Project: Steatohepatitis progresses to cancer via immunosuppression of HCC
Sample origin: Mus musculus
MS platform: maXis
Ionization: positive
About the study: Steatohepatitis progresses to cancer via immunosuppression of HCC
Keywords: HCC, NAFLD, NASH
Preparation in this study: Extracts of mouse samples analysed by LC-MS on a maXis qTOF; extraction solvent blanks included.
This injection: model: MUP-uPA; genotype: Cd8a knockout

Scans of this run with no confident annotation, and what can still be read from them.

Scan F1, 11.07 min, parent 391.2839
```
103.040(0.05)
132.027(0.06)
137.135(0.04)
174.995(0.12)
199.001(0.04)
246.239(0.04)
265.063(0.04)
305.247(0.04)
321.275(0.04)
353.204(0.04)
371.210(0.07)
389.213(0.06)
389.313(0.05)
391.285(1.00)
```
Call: Ion formula probably C22H40NaO4+. Another ion of the same compound would help confirm this.

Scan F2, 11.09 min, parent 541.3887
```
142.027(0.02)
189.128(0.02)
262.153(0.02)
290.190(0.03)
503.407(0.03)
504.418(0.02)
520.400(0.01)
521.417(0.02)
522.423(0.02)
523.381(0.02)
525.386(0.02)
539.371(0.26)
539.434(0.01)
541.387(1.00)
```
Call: Ranked ion formulas (unconfirmed): C29H53N2O7+ 0.32. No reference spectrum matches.

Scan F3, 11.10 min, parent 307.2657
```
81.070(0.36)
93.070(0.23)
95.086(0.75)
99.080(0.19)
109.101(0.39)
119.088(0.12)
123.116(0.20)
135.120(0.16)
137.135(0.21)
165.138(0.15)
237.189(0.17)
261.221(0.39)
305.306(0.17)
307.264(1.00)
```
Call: Fragments with one fitting formula: 137.135 C10H17+, 95.086 C7H11+. No formula scored well. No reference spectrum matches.

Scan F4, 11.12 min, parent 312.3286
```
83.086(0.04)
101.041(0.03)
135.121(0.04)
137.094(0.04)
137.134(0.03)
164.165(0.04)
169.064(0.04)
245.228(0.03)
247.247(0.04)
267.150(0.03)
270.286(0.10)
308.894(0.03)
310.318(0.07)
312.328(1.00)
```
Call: Ion formula probably C20H42NO+. This scan alone may not settle the call.

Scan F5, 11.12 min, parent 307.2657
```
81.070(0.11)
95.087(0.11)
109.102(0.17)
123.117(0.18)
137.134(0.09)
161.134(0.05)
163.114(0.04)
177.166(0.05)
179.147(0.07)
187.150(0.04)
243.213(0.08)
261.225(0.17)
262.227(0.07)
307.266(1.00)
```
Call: Ion C20H35O2+, likely [M+H]+ of C20H34O2; structure open. Class: Fatty Acyls.
Peak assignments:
81.070 = C6H9+
95.087 = C7H11+
109.102 = C8H13+ loss of C12H22O2
123.117 = C9H15+ loss of C11H20O2
137.134 = C10H17+ loss of C10H18O2
161.134 = C12H17+ loss of C8H18O2
163.114 = C11H15O+ loss of C9H20O
177.166 = C13H21+ loss of C7H14O2
243.213 = C18H27+ loss of C2H8O2
261.225 = C18H29O+ loss of C2H6O
307.266 = precursor

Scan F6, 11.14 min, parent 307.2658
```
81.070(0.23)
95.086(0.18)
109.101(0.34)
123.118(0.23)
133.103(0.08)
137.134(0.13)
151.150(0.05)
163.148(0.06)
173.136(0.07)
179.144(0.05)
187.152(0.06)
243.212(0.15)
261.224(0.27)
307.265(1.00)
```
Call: Probably FA 18:3 ethyl ester, C20H34O2, as [M+H]+.
Peak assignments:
81.070 = C6H9+
95.086 = C7H11+
109.101 = C8H13+ loss of C12H22O2
123.118 = C9H15+ loss of C11H20O2
133.103 = C10H13+ loss of C10H22O2
137.134 = C10H17+ loss of C10H18O2
151.150 = C11H19+ loss of C9H16O2
163.148 = C12H19+ loss of C8H16O2
179.144 = C12H19O+ loss of C8H16O
243.212 = C18H27+ loss of C2H8O2
261.224 = C18H29O+ loss of C2H6O
307.265 = precursor

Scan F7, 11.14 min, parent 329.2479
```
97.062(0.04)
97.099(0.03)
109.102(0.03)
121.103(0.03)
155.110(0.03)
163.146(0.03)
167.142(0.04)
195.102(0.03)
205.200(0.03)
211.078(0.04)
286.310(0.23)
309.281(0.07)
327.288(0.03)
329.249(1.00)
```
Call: Ion formula probably C20H34NaO2+. Another ion of the same compound would help confirm this.

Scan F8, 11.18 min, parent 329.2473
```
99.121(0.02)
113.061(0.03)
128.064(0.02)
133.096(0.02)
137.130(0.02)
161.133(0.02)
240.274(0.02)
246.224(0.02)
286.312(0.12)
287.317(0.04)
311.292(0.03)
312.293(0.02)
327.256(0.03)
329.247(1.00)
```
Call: The ion is C20H34NaO2+. Another ion of the same compound would help confirm this.

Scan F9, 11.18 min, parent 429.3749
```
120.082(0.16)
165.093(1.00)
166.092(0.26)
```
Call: Fragments with one fitting formula: 120.082 C8H10N+. Commonly read as 120.082 (phenylalanine immonium), though other structures fit. Ranked ion formulas (unconfirmed): C29H49O2+ 0.17. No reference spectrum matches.

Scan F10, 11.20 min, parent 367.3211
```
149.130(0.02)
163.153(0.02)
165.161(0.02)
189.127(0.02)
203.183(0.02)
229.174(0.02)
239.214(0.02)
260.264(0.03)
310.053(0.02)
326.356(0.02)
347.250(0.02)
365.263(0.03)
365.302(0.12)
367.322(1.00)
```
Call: Ion formula probably C21H44NaO3+. This scan alone may not settle the call.

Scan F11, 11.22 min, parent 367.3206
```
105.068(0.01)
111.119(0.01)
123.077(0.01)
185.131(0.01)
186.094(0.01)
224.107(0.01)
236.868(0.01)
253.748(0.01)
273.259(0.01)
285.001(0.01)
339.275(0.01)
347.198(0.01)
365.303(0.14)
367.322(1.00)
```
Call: Ion formula probably C21H44NaO3+. This scan alone may not settle the call.

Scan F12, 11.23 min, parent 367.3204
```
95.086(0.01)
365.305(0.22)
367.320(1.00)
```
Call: Ion formula probably C21H44NaO3+. This scan alone may not settle the call.

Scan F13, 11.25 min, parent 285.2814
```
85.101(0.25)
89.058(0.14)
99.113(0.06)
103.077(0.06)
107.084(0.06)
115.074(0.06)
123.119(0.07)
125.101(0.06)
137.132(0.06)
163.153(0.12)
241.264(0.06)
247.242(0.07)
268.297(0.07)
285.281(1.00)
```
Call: Tentatively the lipid FA 18:0 (C18H36O2, [M+H]+).

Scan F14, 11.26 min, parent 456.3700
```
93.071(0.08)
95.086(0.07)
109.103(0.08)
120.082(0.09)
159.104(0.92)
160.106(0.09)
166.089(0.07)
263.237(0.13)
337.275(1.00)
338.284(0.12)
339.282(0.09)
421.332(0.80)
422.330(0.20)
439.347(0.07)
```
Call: Ion formula probably C26H50NO5+. Class: Glycerolipids.
Peak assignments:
93.071 = C7H9+
95.086 = C7H11+
109.103 = C8H13+
166.089 = C9H12NO2+
263.237 = C18H31O+ loss of C8H19NO4
337.275 = C21H37O3+ loss of C5H13NO2
421.332 = C26H45O4+ loss of H2O + NH3
422.330 = C25H44NO4+ loss of CH6O
439.347 = C26H47O5+ loss of NH3

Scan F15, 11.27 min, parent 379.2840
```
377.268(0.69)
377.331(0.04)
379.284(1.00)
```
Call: Ion formula probably C21H40NaO4+. Another ion of the same compound would help confirm this.
